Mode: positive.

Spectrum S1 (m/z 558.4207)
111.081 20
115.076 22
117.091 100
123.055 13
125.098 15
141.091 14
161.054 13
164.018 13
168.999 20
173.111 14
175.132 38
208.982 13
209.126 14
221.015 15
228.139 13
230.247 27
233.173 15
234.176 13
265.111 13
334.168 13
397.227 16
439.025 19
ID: Best ion formula, uncertain: C27H60NO10+. Retention time: 297 s.

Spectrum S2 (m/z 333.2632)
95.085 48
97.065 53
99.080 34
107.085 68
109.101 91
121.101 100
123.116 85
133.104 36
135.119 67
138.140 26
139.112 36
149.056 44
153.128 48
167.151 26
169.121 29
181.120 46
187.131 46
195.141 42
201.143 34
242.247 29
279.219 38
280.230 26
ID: Best ion formula, uncertain: C18H37O5+. Retention time: 300 s.

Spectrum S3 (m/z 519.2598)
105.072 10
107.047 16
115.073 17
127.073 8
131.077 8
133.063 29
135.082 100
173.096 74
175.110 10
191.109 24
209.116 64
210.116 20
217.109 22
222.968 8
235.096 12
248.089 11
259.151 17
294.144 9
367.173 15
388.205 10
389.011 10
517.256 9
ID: Fragments with one fitting formula: 135.082 C9H11O+. No confident formula. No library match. Retention time: 306 s.

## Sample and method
MS platform: maXis
Sample: method: C18 reversed phase, ESI positive, maXis Q-TOF; run type: blank
Dataset: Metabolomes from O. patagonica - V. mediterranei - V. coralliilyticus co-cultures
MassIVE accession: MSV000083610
